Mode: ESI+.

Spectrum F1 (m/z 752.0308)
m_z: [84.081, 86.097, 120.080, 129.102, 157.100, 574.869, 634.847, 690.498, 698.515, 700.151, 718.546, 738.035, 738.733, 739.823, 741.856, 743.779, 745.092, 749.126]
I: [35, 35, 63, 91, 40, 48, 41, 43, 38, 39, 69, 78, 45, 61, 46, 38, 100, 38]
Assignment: No confident formula. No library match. The spectrum may be mixed. It comes off at 7.8 min. Energy setting: 15.

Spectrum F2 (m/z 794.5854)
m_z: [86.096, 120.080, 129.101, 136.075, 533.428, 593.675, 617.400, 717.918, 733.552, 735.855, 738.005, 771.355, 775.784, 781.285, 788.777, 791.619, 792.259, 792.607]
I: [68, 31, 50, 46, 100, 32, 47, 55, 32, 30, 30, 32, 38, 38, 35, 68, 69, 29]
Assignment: Reads as multiply charged ion. Another ion of the same compound would help confirm this. Estimated probability 0.90. The spectrum may be mixed. It comes off at 7.8 min. Energy setting: 15.

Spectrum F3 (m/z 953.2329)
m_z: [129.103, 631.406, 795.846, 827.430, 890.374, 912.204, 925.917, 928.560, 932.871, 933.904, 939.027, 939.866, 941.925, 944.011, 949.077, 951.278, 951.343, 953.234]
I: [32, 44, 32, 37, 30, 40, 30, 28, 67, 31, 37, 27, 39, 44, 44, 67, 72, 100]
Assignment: Reads as multiply charged ion. Another ion of the same compound would help confirm this. Estimated probability 0.90. The spectrum may be mixed. It comes off at 7.8 min. Energy setting: 15.

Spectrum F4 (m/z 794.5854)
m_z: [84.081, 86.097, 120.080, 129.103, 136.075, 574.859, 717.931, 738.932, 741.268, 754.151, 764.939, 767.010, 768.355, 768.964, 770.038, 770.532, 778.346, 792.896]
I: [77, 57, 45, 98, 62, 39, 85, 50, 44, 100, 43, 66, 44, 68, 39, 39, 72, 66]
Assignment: Reads as multiply charged ion. Another ion of the same compound would help confirm this. Estimated probability 0.90. The spectrum may be mixed. It comes off at 7.8 min. Energy setting: 15.

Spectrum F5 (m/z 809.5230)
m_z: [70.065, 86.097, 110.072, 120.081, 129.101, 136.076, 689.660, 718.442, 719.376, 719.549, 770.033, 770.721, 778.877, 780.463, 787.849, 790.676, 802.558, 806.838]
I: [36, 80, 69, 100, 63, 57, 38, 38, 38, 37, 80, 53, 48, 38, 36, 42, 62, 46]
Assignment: No confident formula. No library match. The spectrum may be mixed. It comes off at 8.1 min. Energy setting: 15.

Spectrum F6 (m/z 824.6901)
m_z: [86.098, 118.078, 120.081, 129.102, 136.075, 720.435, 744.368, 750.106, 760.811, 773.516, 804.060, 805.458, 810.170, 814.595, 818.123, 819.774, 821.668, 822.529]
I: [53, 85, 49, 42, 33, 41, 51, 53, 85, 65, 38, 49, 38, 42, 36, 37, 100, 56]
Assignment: No confident formula. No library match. The spectrum may be mixed. It comes off at 8.2 min. Energy setting: 15.

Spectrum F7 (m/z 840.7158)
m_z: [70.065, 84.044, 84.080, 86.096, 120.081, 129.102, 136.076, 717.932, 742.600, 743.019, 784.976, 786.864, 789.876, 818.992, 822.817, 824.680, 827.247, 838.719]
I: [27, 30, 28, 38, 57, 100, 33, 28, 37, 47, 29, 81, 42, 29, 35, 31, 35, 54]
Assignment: No confident formula. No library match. The spectrum may be mixed. It comes off at 8.3 min. Energy setting: 15.

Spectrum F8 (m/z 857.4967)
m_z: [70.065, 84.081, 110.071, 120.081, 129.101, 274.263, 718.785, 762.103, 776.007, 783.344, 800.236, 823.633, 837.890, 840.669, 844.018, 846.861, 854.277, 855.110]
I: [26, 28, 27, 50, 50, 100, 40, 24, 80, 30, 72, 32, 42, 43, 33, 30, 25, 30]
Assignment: No confident formula. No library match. The spectrum may be mixed. It comes off at 8.3 min. Energy setting: 15.

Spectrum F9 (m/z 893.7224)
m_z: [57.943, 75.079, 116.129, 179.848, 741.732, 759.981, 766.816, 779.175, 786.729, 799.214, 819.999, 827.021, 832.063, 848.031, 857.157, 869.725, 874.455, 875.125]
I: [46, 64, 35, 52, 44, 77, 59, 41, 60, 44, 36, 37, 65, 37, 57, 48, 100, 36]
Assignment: No confident formula. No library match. The spectrum may be mixed. It comes off at 8.3 min. Energy setting: 15.

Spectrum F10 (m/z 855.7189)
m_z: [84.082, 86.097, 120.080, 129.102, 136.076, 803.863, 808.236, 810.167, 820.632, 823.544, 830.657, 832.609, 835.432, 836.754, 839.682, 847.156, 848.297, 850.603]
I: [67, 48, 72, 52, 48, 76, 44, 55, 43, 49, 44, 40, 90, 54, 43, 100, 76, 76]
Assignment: No confident formula. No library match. The spectrum may be mixed. It comes off at 8.4 min. Energy setting: 15.

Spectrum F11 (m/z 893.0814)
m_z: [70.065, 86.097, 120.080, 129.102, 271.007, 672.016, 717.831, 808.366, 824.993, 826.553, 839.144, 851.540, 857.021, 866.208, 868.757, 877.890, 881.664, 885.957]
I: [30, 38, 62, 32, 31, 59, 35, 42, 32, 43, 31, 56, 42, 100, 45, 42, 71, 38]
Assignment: No confident formula. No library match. The spectrum may be mixed. It comes off at 8.4 min. Energy setting: 15.

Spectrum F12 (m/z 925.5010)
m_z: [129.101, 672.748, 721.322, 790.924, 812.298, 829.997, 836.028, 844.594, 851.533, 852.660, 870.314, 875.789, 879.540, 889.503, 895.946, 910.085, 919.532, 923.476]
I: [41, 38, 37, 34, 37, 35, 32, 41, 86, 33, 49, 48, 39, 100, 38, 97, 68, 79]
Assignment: No confident formula. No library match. The spectrum may be mixed. It comes off at 8.4 min. Energy setting: 15.

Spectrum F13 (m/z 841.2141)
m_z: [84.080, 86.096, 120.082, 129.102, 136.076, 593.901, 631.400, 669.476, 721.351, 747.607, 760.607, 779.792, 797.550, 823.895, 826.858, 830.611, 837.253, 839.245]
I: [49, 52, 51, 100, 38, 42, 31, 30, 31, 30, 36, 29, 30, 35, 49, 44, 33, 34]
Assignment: No confident formula. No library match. The spectrum may be mixed. It comes off at 8.4 min. Energy setting: 15.

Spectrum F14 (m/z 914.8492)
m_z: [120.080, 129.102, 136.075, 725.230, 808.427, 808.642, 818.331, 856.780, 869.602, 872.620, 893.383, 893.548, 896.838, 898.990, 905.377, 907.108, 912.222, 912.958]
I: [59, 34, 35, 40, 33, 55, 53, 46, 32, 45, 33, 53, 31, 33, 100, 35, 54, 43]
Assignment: Neutral losses: H2O to 896.838. No confident formula. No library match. The spectrum may be mixed. It comes off at 8.5 min. Energy setting: 15.

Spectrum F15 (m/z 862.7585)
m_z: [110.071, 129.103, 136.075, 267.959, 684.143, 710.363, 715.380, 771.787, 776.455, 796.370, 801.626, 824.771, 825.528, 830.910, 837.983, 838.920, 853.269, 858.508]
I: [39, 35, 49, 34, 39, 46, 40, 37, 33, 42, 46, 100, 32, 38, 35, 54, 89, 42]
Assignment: No confident formula. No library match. The spectrum may be mixed. It comes off at 8.5 min. Energy setting: 15.

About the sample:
Instrument: Waters SYNAPT G2-S
